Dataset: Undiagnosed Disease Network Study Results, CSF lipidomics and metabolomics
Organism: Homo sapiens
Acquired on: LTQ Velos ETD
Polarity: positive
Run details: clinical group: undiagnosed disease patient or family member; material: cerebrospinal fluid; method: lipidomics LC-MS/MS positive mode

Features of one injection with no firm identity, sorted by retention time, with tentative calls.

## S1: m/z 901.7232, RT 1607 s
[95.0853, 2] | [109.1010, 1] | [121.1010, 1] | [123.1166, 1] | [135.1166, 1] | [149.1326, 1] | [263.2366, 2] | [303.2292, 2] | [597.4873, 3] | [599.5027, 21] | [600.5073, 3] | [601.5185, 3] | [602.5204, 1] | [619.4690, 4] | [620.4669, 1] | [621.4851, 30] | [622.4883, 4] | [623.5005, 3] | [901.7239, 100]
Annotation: Tentative composition C57H98NaO6+.
Annotated peaks: 901.7239 = precursor | 597.4873 = C39H65O4+ | 303.2292 = C18H32NaO2+ | 263.2366 = C18H31O+ | 95.0853 = C7H11+

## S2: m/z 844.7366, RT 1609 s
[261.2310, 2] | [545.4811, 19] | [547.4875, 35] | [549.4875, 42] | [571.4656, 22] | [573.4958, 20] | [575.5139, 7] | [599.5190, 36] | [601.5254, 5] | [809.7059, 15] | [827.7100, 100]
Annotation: Tentative composition C53H98NO6+.
Annotated peaks: 827.7100 = C53H95O6+ (NH3 lost) | 549.4875 = C35H65O4+ | 545.4811 = C35H63NO3+•

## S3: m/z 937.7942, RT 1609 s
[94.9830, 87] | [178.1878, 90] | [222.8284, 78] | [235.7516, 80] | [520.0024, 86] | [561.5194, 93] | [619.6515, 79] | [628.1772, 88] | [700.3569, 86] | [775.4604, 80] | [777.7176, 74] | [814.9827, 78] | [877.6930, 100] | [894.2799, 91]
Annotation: Tentative composition C59H105N2O6+. Another ion of the same compound would help confirm this.
